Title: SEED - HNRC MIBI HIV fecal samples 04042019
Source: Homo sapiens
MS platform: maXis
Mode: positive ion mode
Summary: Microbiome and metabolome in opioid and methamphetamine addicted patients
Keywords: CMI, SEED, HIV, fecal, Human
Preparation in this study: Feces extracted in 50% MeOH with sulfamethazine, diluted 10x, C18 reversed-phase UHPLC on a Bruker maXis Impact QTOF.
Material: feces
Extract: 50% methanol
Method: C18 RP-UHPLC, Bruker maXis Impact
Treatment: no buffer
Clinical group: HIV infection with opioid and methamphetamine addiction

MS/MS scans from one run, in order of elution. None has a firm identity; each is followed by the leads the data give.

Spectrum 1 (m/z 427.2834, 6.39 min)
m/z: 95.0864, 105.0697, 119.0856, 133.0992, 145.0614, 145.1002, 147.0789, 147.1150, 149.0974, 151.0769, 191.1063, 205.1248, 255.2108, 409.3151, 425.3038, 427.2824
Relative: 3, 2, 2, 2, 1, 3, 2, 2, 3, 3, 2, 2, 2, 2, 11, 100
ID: Ion formula C25H40NaO4+; adduct and structure open. This ion alone may not settle the call.

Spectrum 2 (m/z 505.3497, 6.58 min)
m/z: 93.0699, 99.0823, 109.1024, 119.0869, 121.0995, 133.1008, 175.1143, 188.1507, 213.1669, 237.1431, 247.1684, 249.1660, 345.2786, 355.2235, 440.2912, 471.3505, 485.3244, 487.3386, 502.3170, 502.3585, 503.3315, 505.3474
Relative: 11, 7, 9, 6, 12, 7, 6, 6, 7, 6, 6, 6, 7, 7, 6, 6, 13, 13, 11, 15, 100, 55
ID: Neutral losses: H2O to 487.3386. Small ions: 133.1008 C10H13+, 93.0699 C7H9+.

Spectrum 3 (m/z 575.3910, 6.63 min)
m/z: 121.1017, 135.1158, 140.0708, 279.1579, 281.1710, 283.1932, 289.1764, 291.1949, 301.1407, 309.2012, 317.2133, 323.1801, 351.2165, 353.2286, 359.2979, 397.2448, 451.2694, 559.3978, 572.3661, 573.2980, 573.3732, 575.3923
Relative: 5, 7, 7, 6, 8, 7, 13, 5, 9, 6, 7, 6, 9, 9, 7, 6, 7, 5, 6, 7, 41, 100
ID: Small ions: 140.0708 C7H10NO2+, 121.1017 C9H13+.

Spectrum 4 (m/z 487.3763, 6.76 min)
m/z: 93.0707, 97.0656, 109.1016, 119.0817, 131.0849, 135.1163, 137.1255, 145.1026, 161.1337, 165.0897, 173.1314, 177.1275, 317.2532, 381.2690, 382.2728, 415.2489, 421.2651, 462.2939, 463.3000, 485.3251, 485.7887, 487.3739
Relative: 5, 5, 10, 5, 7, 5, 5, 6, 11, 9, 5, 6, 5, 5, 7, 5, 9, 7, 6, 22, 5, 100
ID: Small ions: 119.0817 C4H11N2O2+, 109.1016 C8H13+, 97.0656 C6H9O+, 93.0707 C7H9+.

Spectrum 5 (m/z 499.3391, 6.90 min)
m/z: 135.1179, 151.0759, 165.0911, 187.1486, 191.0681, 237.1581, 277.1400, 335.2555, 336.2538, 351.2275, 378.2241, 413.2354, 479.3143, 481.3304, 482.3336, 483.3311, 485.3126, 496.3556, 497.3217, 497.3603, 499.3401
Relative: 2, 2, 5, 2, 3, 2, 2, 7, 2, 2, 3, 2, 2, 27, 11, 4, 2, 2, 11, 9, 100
label: C10H15+, C9H11O2+, C10H13O2+, C14H19+, C9H12NaO3+, -, -, C19H36NaO3+, -, -, -, -, -, C29H46NaO4+ (H2O lost), -, -, -, -, -, -, C29H48NaO5+ (precursor)
ID: Tentative composition C29H48NaO5+. (p = 0.56)

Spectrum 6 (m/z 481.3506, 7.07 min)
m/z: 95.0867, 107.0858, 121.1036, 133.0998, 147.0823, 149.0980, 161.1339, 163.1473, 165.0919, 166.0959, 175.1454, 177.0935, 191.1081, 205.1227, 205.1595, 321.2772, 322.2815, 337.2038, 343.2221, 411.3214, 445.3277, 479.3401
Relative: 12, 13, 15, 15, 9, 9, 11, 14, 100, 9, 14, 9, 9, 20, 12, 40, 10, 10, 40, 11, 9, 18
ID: Small ions: 165.0919 C10H13O2+, 107.0858 C8H11+.

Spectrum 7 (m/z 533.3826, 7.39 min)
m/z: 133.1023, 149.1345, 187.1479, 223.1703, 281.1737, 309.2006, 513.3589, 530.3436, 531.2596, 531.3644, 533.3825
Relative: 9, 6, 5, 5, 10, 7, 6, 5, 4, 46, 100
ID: Tentative composition C30H54NaO6+. A better scan would help confirm this.
